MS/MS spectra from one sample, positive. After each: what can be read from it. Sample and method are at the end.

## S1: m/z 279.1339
70.0652, 1000 = C4H8N+
150.0583, 240
84.0444, 212 = C4H6NO+ loss of C10H13NO3
104.0528, 176
279.1340, 174 = C14H19N2O4+ (precursor)
133.0318, 142
56.0498, 129 = C3H6N+
61.0109, 59
130.0499, 39
84.0808, 34
Result: Tentatively prolyltyrosine, O=C(O)C(Cc1ccc(O)cc1)NC(=O)C1CCCN1 or a related isomer (C14H18N2O4, [M+H]+). Likely class: Carboxylic acids and derivatives. Estimated probability 0.65. It comes off at 0.5 min.
Chance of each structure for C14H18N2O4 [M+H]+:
0.65 prolyltyrosine, O=C(O)C(Cc1ccc(O)cc1)NC(=O)C1CCCN1
0.35 other

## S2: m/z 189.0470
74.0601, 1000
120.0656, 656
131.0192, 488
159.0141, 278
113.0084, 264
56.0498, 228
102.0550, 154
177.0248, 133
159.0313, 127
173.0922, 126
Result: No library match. No formula scored well. Fragments with one fitting formula: 120.0656 C4H10NO3+. It comes off at 0.3 min.

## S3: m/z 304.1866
86.0964, 1000 = C5H12N+
127.0502, 198 = C5H7N2O2+ loss of C8H19NO3
157.1335, 188 = C8H17N2O+ loss of C5H9NO4
132.1019, 188 = C6H14NO2+ loss of C7H12N2O3
70.0652, 153 = C4H8N+
72.0808, 149 = C4H10N+
187.1441, 122 = C9H19N2O2+ loss of C4H7NO3
185.1286, 109 = C9H17N2O2+ loss of C4H9NO3
74.0600, 102 = C3H8NO+
113.0597, 91 = C6H9O2+ loss of C7H17N3O3
Result: Ion C13H26N3O5+, likely [M+H]+ of C13H25N3O5; structure open. Likely class: Polypeptides. Estimated probability 0.97. It comes off at 0.8 min.
Chance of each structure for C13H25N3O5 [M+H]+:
0.23 Ile-Ala-Thr, CCC(C)C(N)C(=O)NC(C)C(=O)NC(C(=O)O)C(C)O
0.04 Ile-Thr-Ala, CCC(C)C(N)C(=O)NC(C(=O)NC(C)C(=O)O)C(C)O
0.73 other

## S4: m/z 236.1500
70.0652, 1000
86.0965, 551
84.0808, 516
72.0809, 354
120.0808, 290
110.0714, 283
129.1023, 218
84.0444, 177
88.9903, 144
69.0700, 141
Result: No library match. Candidate ion formulas, none certain: C11H18N5O+ (79% of fragment height); C10H22NO5+ (71% of fragment height). Fragments with one fitting formula: 129.1023 C6H13N2O+, 110.0714 C5H8N3+, 86.0965 C5H12N+, 84.0808 C5H10N+, 72.0809 C4H10N+, 70.0652 C4H8N+, 69.0700 C5H9+. It comes off at 0.7 min.

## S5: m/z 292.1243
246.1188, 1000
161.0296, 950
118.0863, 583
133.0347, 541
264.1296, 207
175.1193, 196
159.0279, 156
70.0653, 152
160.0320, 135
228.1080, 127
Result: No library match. No formula scored well. Precursor loses CO to 264.1296, CH2O2 to 246.1188, CH2O2 + H2O to 228.1080. Fragments with one fitting formula: 70.0653 C4H8N+. It comes off at 0.3 min.

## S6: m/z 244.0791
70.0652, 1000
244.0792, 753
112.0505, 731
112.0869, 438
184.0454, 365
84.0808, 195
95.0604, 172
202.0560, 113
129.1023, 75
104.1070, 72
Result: Ion formula probably C8H15NNaO6+. Another ion of the same compound would help confirm this. It comes off at 0.3 min.

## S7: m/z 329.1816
72.0808, 1000 = C4H10N+
70.0652, 772 = C4H8N+
214.1186, 537 = C9H16N3O3+ loss of C5H9NO2
116.0706, 519 = C5H10NO2+
196.0605, 370 = C9H10NO4+ loss of C5H15N3O
329.1837, 137 = C14H25N4O5+ (precursor)
169.0971, 134 = C8H13N2O2+ loss of C6H12N2O3
295.1287, 133
312.1552, 133 = C14H22N3O5+ loss of NH3
215.1390, 132 = C10H19N2O3+ loss of C4H6N2O2
Result: Tentatively Val-Asn-Pro, CC(C)C(N)C(=O)NC(CC(N)=O)C(=O)N1CCCC1C(=O)O or a related isomer (C14H24N4O5, [M+H]+). Estimated probability 0.66. It comes off at 0.6 min.
Chance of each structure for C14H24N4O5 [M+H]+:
0.66 Val-Asn-Pro, CC(C)C(N)C(=O)NC(CC(N)=O)C(=O)N1CCCC1C(=O)O
0.34 other

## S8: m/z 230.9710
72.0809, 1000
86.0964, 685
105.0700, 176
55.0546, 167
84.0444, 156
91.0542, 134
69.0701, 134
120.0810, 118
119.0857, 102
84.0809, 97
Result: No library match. No formula scored well. It comes off at 0.2 min.

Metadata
Species: Mus musculus
Acquired on: Q Exactive
Treatment: Trypanosoma cruzi infection
Method: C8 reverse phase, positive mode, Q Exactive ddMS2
Time: 89 days post infection
Material: small intestine contents
Project: Mice GIMap Small-Intestine Positive
